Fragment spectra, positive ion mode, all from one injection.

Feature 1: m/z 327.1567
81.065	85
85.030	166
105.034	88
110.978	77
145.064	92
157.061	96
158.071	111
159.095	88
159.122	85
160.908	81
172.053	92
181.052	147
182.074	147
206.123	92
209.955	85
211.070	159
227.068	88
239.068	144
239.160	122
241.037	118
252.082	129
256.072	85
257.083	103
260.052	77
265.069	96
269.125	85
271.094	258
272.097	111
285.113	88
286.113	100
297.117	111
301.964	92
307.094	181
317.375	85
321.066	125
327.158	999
Best ion formula, uncertain: C20H23O4+. This scan alone may not settle the call. RT = 1.9 min

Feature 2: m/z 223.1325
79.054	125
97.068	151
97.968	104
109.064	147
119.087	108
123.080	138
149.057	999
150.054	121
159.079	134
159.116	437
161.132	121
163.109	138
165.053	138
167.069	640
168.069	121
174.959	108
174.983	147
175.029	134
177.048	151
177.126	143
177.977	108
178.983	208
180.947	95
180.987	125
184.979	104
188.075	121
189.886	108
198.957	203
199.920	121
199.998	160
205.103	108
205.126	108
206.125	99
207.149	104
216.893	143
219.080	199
Mass differences fit CH2O2 to 177.126, C4H8 to 167.069, CH2O2 + H2O to 159.116. RT = 1.9 min

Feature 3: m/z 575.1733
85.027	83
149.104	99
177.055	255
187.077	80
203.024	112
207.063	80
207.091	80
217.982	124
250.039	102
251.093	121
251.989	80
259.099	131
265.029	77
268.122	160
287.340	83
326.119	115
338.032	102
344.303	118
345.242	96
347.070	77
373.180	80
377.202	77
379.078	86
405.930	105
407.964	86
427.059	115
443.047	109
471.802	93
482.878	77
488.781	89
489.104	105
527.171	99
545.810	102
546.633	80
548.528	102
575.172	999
Best ion formula, uncertain: C26H32NaO13+. This scan alone may not settle the call. RT = 2.1 min

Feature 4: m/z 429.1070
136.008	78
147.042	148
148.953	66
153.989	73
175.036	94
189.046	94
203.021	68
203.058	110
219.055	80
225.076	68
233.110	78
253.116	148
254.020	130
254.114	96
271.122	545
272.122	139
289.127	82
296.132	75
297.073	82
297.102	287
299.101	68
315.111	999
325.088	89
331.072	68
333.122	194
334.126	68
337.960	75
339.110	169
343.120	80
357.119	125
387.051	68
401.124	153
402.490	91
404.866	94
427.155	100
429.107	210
Formula candidates: C16H21N4O8S+ (score 0.08, explains 84%). RT = 1.9 min

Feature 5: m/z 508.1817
76.042	50
117.027	57
149.059	40	C9H9O2+
160.073	43
165.059	74
177.059	90
178.058	62
188.070	394	C11H10NO2+
199.047	42
210.090	126	C14H12NO+
212.069	157	C13H10NO2+
213.073	42
224.114	70	C8H18NO6+
235.004	42
239.104	40	C16H15O2+
242.088	56	C7H16NO8+
242.118	999	C15H16NO2+
243.118	144	C19H15+
260.122	234
261.134	133	C12H21O6+
279.995	47	C7H6NO11+
281.073	88
308.906	57
326.139	76	C19H20NO4+
327.145	84	C16H23O7+
337.923	51
338.074	40	C11H16NO11+
392.816	42
409.979	43
428.299	48
429.494	50
431.655	60
464.202	40
471.126	50
506.184	51
508.180	588	precursor
Likely formula C24H29NO11 ([M+H]+, ion C24H30NO11+). This scan alone may not settle the call. RT = 2.1 min

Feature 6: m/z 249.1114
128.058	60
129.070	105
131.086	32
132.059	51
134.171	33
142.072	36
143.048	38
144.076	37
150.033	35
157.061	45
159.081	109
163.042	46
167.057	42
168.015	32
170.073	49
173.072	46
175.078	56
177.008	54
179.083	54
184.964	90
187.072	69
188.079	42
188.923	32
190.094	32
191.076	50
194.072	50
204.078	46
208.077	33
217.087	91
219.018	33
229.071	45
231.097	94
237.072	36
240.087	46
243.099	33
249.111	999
Best ion formula, uncertain: C14H17O4+. RT = 2.2 min

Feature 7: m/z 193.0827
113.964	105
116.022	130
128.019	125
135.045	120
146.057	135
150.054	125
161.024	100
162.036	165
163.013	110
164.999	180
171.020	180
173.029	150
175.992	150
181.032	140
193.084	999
Best ion formula, uncertain: C9H14NaO3+. This scan alone may not settle the call. Much of the strong signal is not assigned to this ion. RT = 2.0 min

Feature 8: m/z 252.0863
87.007	12
118.067	18
119.072	21
120.081	320	C8H10N+ phenylalanine immonium
121.082	17
128.048	12
146.059	112	C9H8NO+
166.090	28
184.969	12
188.072	90	C11H10NO2+
189.074	15
192.058	18
206.033	11
206.081	999	C11H12NO3+
207.088	66
208.084	16
226.950	10
234.076	93	C12H12NO4+
234.948	33
235.073	16
235.944	12
252.086	120	precursor
[M+H]+ of C12H13NO5, probably n-carboxyacetyl-d-phenylalanine, O=C(O)CC(=O)NC(Cc1ccccc1)C(=O)O. Class: Carboxylic acids and derivatives. RT = 2.0 min.
Chance of each structure for C12H13NO5 [M+H]+: n-carboxyacetyl-d-phenylalanine, O=C(O)CC(=O)NC(Cc1ccccc1)C(=O)O, p=0.73; none of these, p=0.27

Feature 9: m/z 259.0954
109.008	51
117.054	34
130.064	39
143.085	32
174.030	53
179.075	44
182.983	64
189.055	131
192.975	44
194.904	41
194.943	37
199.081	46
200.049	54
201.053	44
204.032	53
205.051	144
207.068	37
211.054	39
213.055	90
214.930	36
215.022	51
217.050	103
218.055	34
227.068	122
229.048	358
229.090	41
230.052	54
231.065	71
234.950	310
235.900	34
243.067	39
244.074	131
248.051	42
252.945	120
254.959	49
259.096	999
Best ion formula, uncertain: C15H15O4+. RT = 2.0 min

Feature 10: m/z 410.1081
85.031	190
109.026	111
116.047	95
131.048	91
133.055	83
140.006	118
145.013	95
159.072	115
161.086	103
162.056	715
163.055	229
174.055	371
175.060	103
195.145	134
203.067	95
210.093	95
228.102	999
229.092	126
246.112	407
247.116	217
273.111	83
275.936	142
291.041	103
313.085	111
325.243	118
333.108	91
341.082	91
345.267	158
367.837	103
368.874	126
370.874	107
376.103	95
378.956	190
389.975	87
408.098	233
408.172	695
Best ion formula, uncertain: C18H20NO10+. This scan alone may not settle the call. RT = 2.0 min

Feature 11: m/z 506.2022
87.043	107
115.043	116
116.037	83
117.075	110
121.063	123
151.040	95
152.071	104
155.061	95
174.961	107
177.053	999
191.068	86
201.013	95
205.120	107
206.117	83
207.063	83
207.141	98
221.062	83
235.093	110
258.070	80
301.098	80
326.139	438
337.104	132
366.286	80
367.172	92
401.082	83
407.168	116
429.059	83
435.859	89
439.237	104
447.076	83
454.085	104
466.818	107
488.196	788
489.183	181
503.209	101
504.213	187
Best ion formula, uncertain: C25H32NO10+. This scan alone may not settle the call. RT = 2.0 min

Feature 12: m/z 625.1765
175.041	103
313.074	89	C10H17O11+
324.060	141
325.074	365	C11H17O11+
337.071	180	C19H13O6+
339.076	91	C8H19O14+
355.080	508	C19H15O7+
356.085	168
365.103	92	C21H17O6+
367.089	276	C13H19O12+
379.071	153	C10H19O15+
379.098	105
385.085	141	C9H21O16+
391.078	130
393.090	99	C11H21O15+
409.094	299	C15H21O13+
410.097	86
421.094	229	C16H21O13+
433.095	99	C17H21O13+
439.099	133
451.104	126	C17H23O14+
452.097	86
457.108	190	C23H21O10+
469.116	194	C17H25O15+
470.117	100
476.133	99
487.129	255	C17H27O16+
505.132	188	C24H25O12+
511.119	171	C26H23O11+
512.097	95
541.124	91
607.167	641	C28H31O15+
608.170	183
622.033	673
623.030	188
625.176	999	precursor
Composition C28H33O16+; not identified further. This scan alone may not settle the call. RT = 2.0 min

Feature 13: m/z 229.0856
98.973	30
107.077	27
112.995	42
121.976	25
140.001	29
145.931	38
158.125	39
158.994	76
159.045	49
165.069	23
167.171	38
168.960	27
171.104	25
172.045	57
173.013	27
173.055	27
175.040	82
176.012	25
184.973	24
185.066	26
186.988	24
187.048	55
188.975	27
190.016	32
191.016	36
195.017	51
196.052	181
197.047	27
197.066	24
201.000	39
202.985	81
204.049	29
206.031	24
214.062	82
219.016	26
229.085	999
Best ion formula, uncertain: C14H13O3+. RT = 2.1 min

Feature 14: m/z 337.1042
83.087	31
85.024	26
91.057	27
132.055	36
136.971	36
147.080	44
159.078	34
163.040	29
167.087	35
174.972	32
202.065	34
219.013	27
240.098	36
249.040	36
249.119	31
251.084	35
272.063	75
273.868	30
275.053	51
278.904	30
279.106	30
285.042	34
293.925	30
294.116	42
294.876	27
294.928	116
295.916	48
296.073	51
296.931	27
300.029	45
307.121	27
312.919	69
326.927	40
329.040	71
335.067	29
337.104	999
Best ion formula, uncertain: C18H18NaO5+. RT = 2.2 min

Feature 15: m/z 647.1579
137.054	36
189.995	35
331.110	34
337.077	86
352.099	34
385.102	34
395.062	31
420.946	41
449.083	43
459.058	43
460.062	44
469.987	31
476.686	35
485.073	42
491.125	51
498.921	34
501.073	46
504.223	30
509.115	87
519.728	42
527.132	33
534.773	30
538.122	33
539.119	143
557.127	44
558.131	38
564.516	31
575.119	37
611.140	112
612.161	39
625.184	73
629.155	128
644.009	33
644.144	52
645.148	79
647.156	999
Best ion formula, uncertain: C28H32NaO16+. RT = 2.0 min

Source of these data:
Organism or sample type: Citrus sinensis
Instrument: maXis 4G
Preparation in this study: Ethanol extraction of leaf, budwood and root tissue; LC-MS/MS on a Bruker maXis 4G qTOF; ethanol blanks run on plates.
This injection: genotype: rootstock Swingle; material: Budwood; disease rating: 1; health: Survivor; extract: ethanol; strain: Hamlin scion; setting: orchard grove
Study: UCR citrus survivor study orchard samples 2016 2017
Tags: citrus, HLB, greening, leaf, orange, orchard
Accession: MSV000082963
